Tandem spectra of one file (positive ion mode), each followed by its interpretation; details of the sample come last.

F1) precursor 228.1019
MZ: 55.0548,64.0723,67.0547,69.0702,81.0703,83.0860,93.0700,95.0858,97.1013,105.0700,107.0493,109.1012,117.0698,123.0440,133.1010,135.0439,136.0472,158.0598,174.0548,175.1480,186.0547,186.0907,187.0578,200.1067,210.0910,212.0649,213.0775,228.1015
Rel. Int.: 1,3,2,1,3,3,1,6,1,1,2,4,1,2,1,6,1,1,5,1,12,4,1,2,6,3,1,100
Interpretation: Fragments with one fitting formula: 133.1010 C10H13+, 123.0440 C7H7O2+, 117.0698 C9H9+, 107.0493 C7H7O+, 105.0700 C8H9+, 95.0858 C7H11+, 93.0700 C7H9+, 83.0860 C6H11+, 81.0703 C6H9+, 69.0702 C5H9+, 67.0547 C5H7+, 55.0548 C4H7+. Retention 239 s.

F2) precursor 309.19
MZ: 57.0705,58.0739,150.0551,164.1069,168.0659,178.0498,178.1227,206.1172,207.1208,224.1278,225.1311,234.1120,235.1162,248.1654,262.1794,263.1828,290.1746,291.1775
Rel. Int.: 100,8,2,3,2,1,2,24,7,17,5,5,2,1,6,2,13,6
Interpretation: Ion formula probably C17H26NO4+. The selected precursor is its M+1 isotope peak. Retention 263 s.

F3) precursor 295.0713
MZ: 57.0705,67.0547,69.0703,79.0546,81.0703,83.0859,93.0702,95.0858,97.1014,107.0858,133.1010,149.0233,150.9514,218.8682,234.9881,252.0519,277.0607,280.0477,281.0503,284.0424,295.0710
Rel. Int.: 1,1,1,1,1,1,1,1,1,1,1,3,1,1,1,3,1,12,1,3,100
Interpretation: Fragments with one fitting formula: 149.0233 C8H5O3+, 133.1010 C10H13+, 107.0858 C8H11+, 95.0858 C7H11+, 93.0702 C7H9+, 83.0859 C6H11+, 81.0703 C6H9+, 79.0546 C6H7+, 69.0703 C5H9+, 67.0547 C5H7+. Commonly read as 149.0233 (phthalate), though other structures fit. Retention 253 s.

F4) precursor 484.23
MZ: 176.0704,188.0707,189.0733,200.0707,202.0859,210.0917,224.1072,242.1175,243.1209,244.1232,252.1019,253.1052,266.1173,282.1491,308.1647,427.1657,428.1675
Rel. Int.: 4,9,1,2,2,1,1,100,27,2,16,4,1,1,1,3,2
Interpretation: Likely formula C30H30N2O4 ([M+H]+, ion C30H31N2O4+). The selected precursor is its M+1 isotope peak. Retention 234 s.

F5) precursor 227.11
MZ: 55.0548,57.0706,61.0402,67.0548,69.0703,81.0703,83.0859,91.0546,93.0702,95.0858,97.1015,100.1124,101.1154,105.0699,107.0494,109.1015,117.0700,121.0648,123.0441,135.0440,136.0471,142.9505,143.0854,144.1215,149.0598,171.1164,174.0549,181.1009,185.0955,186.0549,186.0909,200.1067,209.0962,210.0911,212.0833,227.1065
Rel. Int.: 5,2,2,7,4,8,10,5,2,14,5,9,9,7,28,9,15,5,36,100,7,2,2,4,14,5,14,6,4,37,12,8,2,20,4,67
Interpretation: Fragments with one fitting formula: 123.0441 C7H7O2+, 109.1015 C8H13+, 107.0494 C7H7O+, 105.0699 C8H9+, 95.0858 C7H11+, 83.0859 C6H11+, 81.0703 C6H9+, 67.0548 C5H7+. Retention 240 s.

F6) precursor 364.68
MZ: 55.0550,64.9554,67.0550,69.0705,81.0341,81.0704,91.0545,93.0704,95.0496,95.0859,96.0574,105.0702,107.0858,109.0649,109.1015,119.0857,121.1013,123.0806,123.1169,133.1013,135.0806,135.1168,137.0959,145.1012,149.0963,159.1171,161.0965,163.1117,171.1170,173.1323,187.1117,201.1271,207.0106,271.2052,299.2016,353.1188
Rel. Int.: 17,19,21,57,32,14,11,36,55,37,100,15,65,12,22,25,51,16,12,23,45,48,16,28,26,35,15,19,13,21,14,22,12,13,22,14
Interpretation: Fragments with one fitting formula: 163.1117 C11H15O+, 159.1171 C12H15+, 149.0963 C10H13O+, 145.1012 C11H13+, 137.0959 C9H13O+, 135.1168 C10H15+, 135.0806 C9H11O+, 133.1013 C10H13+, 123.1169 C9H15+, 123.0806 C8H11O+, 121.1013 C9H13+, 119.0857 C9H11+, 109.1015 C8H13+, 109.0649 C7H9O+, 107.0858 C8H11+, 105.0702 C8H9+, 95.0859 C7H11+, 95.0496 C6H7O+, 93.0704 C7H9+, 91.0545 C7H7+, 81.0704 C6H9+, 81.0341 C5H5O+. Retention 284 s.

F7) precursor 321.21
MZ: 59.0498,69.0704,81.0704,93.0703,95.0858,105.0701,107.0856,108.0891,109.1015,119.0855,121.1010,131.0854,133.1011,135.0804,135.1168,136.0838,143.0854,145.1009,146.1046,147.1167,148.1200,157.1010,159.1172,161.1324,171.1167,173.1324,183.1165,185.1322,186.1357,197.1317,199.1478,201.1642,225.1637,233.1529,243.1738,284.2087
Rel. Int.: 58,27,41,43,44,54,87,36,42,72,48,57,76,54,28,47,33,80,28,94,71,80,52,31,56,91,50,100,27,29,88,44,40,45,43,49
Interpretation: Fragments with one fitting formula: 173.1324 C13H17+, 171.1167 C13H15+, 161.1324 C12H17+, 159.1172 C12H15+, 157.1010 C12H13+, 147.1167 C11H15+, 143.0854 C11H11+, 135.1168 C10H15+, 133.1011 C10H13+, 131.0854 C10H11+, 121.1010 C9H13+, 119.0855 C9H11+, 109.1015 C8H13+, 107.0856 C8H11+, 105.0701 C8H9+, 95.0858 C7H11+, 93.0703 C7H9+, 81.0704 C6H9+, 69.0704 C5H9+. Retention 277 s.

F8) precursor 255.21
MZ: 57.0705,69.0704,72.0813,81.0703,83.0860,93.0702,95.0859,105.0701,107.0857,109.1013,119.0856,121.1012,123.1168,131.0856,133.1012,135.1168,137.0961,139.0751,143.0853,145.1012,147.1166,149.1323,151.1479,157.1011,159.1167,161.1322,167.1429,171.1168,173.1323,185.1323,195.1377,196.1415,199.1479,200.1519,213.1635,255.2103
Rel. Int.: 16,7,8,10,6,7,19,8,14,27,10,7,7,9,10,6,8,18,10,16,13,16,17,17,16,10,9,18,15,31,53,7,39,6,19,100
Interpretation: Fragments with one fitting formula: 173.1323 C13H17+, 171.1168 C13H15+, 159.1167 C12H15+, 157.1011 C12H13+, 149.1323 C11H17+, 147.1166 C11H15+, 145.1012 C11H13+, 135.1168 C10H15+, 133.1012 C10H13+, 131.0856 C10H11+, 123.1168 C9H15+, 121.1012 C9H13+, 119.0856 C9H11+, 109.1013 C8H13+, 107.0857 C8H11+, 105.0701 C8H9+, 95.0859 C7H11+, 93.0702 C7H9+, 83.0860 C6H11+, 81.0703 C6H9+, 69.0704 C5H9+. Retention 242 s.

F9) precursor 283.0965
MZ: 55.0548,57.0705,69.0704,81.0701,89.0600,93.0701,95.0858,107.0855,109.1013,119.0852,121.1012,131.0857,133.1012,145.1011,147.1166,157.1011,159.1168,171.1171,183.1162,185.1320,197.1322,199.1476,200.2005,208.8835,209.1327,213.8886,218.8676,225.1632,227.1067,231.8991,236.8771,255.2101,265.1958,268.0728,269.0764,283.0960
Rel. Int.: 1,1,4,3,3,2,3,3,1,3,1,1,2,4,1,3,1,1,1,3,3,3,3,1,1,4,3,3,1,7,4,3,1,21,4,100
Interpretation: Fragments with one fitting formula: 157.1011 C12H13+, 145.1011 C11H13+, 131.0857 C10H11+, 95.0858 C7H11+, 93.0701 C7H9+, 89.0600 C4H9O2+, 81.0701 C6H9+, 69.0704 C5H9+, 55.0548 C4H7+. Retention 244 s.

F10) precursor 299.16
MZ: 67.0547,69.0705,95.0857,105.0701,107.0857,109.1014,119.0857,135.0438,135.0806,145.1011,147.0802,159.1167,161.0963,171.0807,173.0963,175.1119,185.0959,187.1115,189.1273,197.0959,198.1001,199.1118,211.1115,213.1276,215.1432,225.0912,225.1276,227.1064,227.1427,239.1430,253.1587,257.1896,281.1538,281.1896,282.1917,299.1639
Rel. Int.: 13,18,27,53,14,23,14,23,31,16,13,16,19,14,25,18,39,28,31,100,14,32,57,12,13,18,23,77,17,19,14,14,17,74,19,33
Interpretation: Fragments with one fitting formula: 159.1167 C12H15+, 145.1011 C11H13+, 135.0806 C9H11O+, 119.0857 C9H11+, 109.1014 C8H13+, 107.0857 C8H11+, 105.0701 C8H9+, 95.0857 C7H11+, 67.0547 C5H7+. Retention 247 s.

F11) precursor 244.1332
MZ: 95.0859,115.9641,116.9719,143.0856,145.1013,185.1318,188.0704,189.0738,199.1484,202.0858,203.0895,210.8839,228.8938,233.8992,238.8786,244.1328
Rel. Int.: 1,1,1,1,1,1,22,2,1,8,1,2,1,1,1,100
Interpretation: Not annotated. Retention 276 s.

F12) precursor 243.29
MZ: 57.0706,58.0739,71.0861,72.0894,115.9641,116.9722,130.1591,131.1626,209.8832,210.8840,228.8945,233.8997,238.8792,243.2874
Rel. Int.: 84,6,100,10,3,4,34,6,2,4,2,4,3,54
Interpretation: No confident match or formula. Retention 271 s.

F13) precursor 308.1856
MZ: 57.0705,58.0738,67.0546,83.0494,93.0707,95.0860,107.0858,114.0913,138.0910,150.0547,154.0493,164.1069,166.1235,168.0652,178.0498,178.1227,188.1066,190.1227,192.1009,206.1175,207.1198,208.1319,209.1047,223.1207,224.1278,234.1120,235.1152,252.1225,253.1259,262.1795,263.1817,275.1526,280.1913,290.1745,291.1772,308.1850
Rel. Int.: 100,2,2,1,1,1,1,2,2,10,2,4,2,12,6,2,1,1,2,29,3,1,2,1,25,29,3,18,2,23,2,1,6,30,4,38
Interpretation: No annotation. Retention 239 s.

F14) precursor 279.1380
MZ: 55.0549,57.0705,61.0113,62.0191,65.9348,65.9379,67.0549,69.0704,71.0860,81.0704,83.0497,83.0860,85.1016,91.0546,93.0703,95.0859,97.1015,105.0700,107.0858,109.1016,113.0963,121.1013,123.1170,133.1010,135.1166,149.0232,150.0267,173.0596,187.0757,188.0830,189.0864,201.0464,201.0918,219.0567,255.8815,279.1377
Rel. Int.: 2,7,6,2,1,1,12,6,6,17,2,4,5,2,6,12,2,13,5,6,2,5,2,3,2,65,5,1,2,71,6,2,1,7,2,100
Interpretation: Fragments with one fitting formula: 121.1013 C9H13+, 109.1016 C8H13+, 107.0858 C8H11+, 105.0700 C8H9+, 95.0859 C7H11+, 93.0703 C7H9+, 85.1016 C6H13+, 83.0860 C6H11+, 81.0704 C6H9+, 71.0860 C5H11+, 69.0704 C5H9+. Retention 267 s.

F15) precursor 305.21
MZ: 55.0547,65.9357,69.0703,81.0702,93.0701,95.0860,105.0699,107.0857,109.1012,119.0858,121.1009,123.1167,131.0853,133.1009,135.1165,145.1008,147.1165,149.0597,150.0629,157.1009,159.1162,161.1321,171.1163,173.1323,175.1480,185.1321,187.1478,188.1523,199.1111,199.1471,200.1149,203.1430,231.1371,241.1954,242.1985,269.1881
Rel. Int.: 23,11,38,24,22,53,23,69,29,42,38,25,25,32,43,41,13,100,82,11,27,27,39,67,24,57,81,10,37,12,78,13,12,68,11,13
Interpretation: Fragments with one fitting formula: 173.1323 C13H17+, 123.1167 C9H15+, 121.1009 C9H13+, 119.0858 C9H11+, 109.1012 C8H13+, 107.0857 C8H11+, 105.0699 C8H9+, 95.0860 C7H11+, 93.0701 C7H9+, 81.0702 C6H9+, 69.0703 C5H9+, 55.0547 C4H7+. Retention 267 s.

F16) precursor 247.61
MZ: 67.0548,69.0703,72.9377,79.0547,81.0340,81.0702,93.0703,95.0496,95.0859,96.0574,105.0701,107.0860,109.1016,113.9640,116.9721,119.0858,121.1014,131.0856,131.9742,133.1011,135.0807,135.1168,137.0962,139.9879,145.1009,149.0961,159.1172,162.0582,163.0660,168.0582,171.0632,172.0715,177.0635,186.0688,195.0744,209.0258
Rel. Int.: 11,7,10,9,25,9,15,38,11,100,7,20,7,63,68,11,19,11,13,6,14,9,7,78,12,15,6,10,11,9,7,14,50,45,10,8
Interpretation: No confident match or formula. Retention 284 s.

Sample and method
Source: Euphorbiaceae
Mass spectrometer: Q-Exactive Plus
Preparation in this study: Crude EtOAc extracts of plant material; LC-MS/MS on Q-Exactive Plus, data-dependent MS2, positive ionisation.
This injection: material: plant crude extract; setting: New Caledonia; method: Q-Exactive Plus, ddMS2, positive mode; extract: ethyl acetate
Study: New Caledonian Euphorbiaceae part2
Accession: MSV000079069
